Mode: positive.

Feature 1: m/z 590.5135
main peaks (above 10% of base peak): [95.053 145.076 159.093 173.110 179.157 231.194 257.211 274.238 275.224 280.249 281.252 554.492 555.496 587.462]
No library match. No confident formula. Neutral losses: 2 H2O to 554.492. Fragments with one fitting formula: 145.076 C9H9N2+. Elutes at 602 s.

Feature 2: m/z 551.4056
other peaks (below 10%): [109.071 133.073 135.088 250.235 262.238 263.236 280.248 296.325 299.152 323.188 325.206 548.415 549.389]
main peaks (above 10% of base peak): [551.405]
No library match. No confident formula. Elutes at 591 s.

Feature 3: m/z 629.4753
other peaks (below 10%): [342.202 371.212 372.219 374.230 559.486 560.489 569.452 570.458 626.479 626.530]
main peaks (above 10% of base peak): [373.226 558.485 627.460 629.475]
Ion formula probably C37H66NaO6+. Elutes at 614 s.

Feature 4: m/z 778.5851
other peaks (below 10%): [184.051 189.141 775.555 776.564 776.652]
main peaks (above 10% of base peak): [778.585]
Ion formula probably C43H81NNaO9+. Another ion of the same compound would help confirm this. Confidence 0.62. Elutes at 592 s.

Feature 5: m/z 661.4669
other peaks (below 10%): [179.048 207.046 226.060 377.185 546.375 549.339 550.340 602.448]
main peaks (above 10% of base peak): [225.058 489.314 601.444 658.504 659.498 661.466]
Fragments: 601.444 C35H62NaO6+, 549.339 C29H50NaO8+, 179.048 C13H7O+. Ion formula probably C37H66NaO8+. Elutes at 613 s.

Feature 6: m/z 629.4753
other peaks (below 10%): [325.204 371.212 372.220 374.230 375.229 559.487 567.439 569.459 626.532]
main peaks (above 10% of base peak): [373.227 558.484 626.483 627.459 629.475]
Ion formula probably C37H66NaO6+. Elutes at 615 s.

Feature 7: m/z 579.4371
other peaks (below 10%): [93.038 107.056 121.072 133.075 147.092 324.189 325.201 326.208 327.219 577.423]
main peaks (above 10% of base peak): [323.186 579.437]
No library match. Candidate ion formulas, none certain: C33H59N2O6+ (score 0.17, explains 57%). Elutes at 620 s.

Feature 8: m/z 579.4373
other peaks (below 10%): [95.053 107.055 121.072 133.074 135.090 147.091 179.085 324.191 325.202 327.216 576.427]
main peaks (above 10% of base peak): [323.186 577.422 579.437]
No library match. Candidate ion formulas, none certain: C33H59N2O6+ (score 0.33, explains 56%). Elutes at 599 s.

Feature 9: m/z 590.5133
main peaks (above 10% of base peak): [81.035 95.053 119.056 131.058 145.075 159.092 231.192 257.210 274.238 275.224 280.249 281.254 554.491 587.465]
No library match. No confident formula. Neutral losses: 2 H2O to 554.491. Fragments with one fitting formula: 159.092 C10H11N2+. Commonly read as 159.092 (tryptophan immonium), though other structures fit. Elutes at 603 s.

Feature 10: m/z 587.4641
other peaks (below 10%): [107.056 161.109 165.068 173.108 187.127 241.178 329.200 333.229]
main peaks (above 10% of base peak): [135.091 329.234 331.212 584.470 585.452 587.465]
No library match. No confident formula. Fragments with one fitting formula: 135.091 C8H11N2+. Elutes at 625 s.

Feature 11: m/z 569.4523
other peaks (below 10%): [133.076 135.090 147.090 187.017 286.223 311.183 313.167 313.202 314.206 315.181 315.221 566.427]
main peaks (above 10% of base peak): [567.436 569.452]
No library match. No confident formula. Fragments with one fitting formula: 133.076 C8H9N2+. Elutes at 610 s.

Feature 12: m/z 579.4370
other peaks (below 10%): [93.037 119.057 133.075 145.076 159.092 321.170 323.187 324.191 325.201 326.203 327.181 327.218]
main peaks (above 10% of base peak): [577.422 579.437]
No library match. Candidate ion formulas, none certain: C33H59N2O6+ (score 0.39, explains 74%). Fragments with one fitting formula: 159.092 C10H11N2+. Elutes at 604 s.

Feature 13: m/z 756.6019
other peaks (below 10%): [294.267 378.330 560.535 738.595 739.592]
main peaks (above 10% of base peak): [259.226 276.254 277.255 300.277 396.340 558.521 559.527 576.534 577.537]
Ion formula probably C43H82NO9+. A better scan would help confirm this. Confidence 0.72. Elutes at 592 s.

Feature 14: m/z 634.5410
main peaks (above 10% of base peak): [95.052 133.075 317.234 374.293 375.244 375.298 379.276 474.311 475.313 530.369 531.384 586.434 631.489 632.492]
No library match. No confident formula. Elutes at 628 s.

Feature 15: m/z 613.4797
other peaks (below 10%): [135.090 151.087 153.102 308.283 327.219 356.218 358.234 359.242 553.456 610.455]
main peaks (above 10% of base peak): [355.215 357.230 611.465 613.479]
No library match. Candidate ion formulas, none certain: C34H65N2O7+ (score 0.16, explains 60%). Elutes at 632 s.

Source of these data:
The study covers: Sarcophyton glaucum, Sarcophyton trocheliophorum
Instrument: maXis
Study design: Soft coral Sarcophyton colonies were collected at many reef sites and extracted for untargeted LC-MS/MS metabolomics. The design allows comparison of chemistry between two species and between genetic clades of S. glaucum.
This injection: method: C18 reverse phase, ESI positive, maXis; extract: dichloromethane-methanol (1:1)
Project: Sarcophyton coral samples from Palau
Repository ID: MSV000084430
